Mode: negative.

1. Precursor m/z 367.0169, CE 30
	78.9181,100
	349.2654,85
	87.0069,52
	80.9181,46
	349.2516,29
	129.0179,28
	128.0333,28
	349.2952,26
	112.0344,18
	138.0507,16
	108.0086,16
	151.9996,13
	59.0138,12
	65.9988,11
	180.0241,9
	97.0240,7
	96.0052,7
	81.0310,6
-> Small ions: 87.0069 C3H3O3-, 59.0138 C2H3O2-. The spectrum may be mixed. Elutes at 56 s.

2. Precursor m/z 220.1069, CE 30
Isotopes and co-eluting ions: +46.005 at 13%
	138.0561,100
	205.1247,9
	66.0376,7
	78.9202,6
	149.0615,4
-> Candidate ion formulas, none certain: C11H14N3O2- 0.09. Elutes at 54 s.

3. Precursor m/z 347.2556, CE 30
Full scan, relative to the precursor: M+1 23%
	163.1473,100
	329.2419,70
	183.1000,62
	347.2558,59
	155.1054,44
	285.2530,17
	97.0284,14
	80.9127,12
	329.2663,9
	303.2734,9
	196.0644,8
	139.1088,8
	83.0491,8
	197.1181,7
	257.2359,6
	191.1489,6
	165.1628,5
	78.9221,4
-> Ion formula probably C22H35O3-. A better scan would help confirm this. Elutes at 54 s.

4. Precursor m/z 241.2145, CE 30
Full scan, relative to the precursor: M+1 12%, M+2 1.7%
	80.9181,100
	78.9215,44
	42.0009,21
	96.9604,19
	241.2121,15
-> The ion is C15H29O2-. A better scan would help confirm this. Some main peaks are unassigned, so the spectrum may be mixed. Elutes at 50 s.

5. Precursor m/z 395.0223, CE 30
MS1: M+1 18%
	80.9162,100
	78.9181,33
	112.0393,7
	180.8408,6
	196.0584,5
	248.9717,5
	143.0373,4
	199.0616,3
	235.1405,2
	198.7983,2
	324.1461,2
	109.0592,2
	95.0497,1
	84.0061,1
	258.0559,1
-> Likely inorganic or metal-containing ion. (p = 0.80). Elutes at 54 s.

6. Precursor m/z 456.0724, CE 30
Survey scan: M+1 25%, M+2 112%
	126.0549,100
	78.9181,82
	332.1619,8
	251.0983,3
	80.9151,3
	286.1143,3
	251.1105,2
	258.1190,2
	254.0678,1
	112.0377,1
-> Candidate ion formulas, none certain: C23H24BrNO2P- 0.15. Elutes at 53 s.

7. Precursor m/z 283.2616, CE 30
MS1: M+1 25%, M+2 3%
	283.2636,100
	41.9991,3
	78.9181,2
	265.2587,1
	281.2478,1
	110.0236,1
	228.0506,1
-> The ion is C18H35O2-. A better scan would help confirm this. Elutes at 49 s.

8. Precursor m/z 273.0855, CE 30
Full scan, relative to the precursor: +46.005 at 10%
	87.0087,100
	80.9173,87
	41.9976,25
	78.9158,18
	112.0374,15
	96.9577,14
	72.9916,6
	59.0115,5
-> Small ions: 87.0087 C3H3O3-, 72.9916 C2HO3-. Elutes at 56 s.

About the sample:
Mass spectrometer: ABI Sciex 6600 TripleTOF
Study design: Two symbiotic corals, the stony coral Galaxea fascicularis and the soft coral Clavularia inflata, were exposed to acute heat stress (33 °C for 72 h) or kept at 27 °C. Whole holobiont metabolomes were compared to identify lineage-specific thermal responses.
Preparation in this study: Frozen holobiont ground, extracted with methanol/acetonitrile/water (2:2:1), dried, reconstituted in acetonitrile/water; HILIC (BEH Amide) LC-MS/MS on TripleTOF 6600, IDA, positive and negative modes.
Run details: method: HILIC, negative mode; run type: pooled QC; sample source: holobiont; chromatography: HILIC; ACQUITY UPLC BEH Amide (100 x 2.1mm,1.7um)
Project: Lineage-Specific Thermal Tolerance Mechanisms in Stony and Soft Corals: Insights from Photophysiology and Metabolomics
